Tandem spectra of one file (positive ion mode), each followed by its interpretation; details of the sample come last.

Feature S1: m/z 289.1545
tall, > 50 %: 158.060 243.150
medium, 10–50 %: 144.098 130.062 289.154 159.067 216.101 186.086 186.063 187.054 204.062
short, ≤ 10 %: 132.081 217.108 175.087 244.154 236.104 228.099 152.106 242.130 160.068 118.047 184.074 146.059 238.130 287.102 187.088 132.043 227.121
Tentative composition C16H21N2O3+. Confidence 0.54. It comes off at 3.1 min.
Annotated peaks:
  289.154 precursor
  243.150 C15H19N2O+ (CH2O2 lost)
  216.101 C13H14NO2+ (C3H7NO lost)
  187.088 C11H11N2O+
  184.074 C12H10NO+
  175.087 C10H11N2O+
  158.060 C10H8NO+
  152.106 C9H14NO+
  146.059 C9H8NO+
  132.081 C9H10N+
  132.043 C8H6NO+

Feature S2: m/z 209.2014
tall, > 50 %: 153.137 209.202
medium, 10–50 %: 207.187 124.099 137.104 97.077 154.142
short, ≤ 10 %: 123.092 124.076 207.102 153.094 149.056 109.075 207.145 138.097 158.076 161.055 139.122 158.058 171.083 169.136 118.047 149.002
Ranked ion formulas (unconfirmed): C13H25N2+ (47% of fragment height). By mass alone: 123.092 C7H11N2+, 97.077 C5H9N2+. It comes off at 3.5 min.

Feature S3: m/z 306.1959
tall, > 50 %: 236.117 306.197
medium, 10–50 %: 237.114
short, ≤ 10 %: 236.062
Tentative composition C20H24N3+. Confidence 0.52. It comes off at 3.5 min.
Annotated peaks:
  236.117 C15H14N3+ (C5H10 lost)

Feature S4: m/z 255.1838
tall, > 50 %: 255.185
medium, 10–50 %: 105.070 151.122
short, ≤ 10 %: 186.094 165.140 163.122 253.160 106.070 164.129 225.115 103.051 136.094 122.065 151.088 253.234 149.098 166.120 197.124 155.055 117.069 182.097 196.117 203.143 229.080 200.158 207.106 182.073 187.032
Tentative composition C17H23N2+. This ion alone may not settle the call. It comes off at 3.5 min.

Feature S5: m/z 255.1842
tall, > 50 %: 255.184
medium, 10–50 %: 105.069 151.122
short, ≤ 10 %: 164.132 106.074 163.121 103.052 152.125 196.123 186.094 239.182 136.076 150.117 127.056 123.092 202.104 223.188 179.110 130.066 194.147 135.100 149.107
Tentative composition C17H23N2+. Confidence 0.63. It comes off at 3.6 min.
Annotated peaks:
  255.184 precursor
  151.122 C9H15N2+
  149.107 C9H13N2+
  130.066 C9H8N+
  123.092 C7H11N2+
  105.069 C8H9+

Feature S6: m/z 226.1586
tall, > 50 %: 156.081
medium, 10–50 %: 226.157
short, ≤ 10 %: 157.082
Tentative composition C16H20N+. Confidence 0.56. It comes off at 3.7 min.
Annotated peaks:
  226.157 precursor
  156.081 C11H10N+ (C5H10 lost)

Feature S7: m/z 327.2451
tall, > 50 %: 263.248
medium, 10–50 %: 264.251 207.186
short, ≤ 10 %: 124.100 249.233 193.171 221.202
Ranked ion formulas (unconfirmed): C18H35N2OS+ (61% of fragment height). It comes off at 3.8 min.

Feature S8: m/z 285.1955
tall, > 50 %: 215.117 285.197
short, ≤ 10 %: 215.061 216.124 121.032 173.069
Tentative composition C18H25N2O+. Confidence 0.54. It comes off at 3.8 min.
Annotated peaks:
  285.197 precursor
  215.117 C13H15N2O+ (C5H10 lost)
  173.069 C10H9N2O+

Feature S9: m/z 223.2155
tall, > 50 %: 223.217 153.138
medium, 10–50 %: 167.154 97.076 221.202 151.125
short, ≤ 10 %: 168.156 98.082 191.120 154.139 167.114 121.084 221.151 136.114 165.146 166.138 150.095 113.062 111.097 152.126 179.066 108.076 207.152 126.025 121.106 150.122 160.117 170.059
Tentative composition C14H27N2+. Confidence 0.54. It comes off at 3.8 min.
Annotated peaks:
  223.217 precursor
  167.154 C10H19N2+ (C4H8 lost)
  153.138 C9H17N2+ (C5H10 lost)
  97.076 C5H9N2+

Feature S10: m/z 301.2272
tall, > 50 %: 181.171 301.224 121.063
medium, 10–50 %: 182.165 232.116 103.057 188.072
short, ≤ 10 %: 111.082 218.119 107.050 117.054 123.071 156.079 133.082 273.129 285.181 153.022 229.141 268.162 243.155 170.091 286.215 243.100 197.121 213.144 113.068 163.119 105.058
Tentative composition C19H29N2O+. This scan alone may not settle the call. It comes off at 3.8 min.

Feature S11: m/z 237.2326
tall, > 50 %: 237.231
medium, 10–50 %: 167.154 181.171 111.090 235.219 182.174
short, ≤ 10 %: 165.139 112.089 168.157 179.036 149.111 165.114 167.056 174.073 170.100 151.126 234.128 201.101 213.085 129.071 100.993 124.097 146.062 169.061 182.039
Ranked ion formulas (unconfirmed): C15H29N2+ (48% of fragment height). If right, neutral C15H28N2, [M+H]+. Assuming C15H29N2+: assigned ions: 181.171 C11H21N2+, 167.154 C10H19N2+, 165.139 C10H17N2+, 111.090 C6H11N2+. Mass differences fit C4H8 to 181.171. It comes off at 4.0 min.

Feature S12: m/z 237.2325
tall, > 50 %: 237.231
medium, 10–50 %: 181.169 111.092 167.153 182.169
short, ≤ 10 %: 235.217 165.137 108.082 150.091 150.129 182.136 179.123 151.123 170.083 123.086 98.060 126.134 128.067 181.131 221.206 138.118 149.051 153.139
C15H29N2+; most likely C15H28N2 as [M+H]+. No structure assigned. Confidence 0.77. It comes off at 4.0 min.
Annotated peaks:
  237.231 precursor
  181.169 C11H21N2+ (C4H8 lost)
  167.153 C10H19N2+ (C5H10 lost)
  153.139 C9H17N2+ (C6H12 lost)
  151.123 C9H15N2+ (C6H14 lost)
  150.129 C10H16N+ (C5H13N lost)
  111.092 C6H11N2+
  108.082 C7H10N+

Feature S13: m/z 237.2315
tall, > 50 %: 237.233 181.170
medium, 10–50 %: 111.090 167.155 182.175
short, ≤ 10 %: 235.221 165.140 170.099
Ion formula C15H29N2+; adduct and structure open. This scan alone may not settle the call. Confidence 0.97. It comes off at 4.1 min.
Possible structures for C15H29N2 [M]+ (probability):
  2-ethyl-1,3-dipentylimidazol-1-ium, CCCCCn1cc[n+](CCCCC)c1CC, p=0.30
  2-hexyl-1-methyl-3-pentylimidazol-1-ium, CCCCCCc1n(CCCCC)cc[n+]1C, p=0.04
  none of these, p=0.66
Annotated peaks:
  237.233 precursor
  181.170 C11H21N2+ (C4H8 lost)
  167.155 C10H19N2+ (C5H10 lost)
  165.140 C10H17N2+ (C5H12 lost)
  111.090 C6H11N2+

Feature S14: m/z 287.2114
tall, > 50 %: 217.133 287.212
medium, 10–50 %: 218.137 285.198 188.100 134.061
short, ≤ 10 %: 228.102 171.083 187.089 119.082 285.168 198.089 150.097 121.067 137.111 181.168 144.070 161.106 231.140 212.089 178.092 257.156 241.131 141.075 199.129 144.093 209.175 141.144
Ranked ion formulas (unconfirmed): C18H27N2O+ (32% of fragment height). It comes off at 4.1 min.

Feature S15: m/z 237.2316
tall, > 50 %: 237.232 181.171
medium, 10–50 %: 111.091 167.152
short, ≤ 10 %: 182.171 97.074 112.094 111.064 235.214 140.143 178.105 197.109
Ion formula C15H29N2+; adduct and structure open. This scan alone may not settle the call. Confidence 0.97. It comes off at 4.1 min.
Possible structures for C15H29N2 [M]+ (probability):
  2-ethyl-1,3-dipentylimidazol-1-ium, CCCCCn1cc[n+](CCCCC)c1CC, p=0.30
  2-hexyl-1-methyl-3-pentylimidazol-1-ium, CCCCCCc1n(CCCCC)cc[n+]1C, p=0.04
  none of these, p=0.66
Annotated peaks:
  237.232 precursor
  181.171 C11H21N2+ (C4H8 lost)
  167.152 C10H19N2+ (C5H10 lost)
  140.143 C9H18N+ (C6H11N lost)
  111.091 C6H11N2+

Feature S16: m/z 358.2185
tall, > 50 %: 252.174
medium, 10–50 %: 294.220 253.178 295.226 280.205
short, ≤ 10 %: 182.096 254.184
Ranked ion formulas (unconfirmed): C18H32NO6+ (88% of fragment height). It comes off at 4.2 min.

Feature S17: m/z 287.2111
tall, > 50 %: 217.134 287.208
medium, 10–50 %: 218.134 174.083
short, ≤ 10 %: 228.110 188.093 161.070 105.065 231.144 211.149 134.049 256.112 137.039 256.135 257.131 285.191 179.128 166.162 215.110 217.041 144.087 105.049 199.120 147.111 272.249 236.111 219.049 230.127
Ranked ion formulas (unconfirmed): C18H27N2O+ (35% of fragment height). It comes off at 4.2 min.

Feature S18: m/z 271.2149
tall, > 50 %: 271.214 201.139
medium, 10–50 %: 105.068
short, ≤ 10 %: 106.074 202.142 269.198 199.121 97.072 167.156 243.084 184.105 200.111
Ranked ion formulas (unconfirmed): C18H27N2+ (43% of fragment height). It comes off at 4.2 min.

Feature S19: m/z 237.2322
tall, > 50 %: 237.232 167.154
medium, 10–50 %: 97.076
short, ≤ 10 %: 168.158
Ranked ion formulas (unconfirmed): C15H29N2+ (49% of fragment height). If right, neutral C15H28N2, [M+H]+. Assuming C15H29N2+: fragments: 167.154 C10H19N2+, 97.076 C5H9N2+. It comes off at 4.3 min.

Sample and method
Source given for the study: animalia
Instrument: maXis
Preparation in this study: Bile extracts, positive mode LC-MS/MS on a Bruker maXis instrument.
Material: bile
Method: positive mode LC-MS/MS, maXis
Project: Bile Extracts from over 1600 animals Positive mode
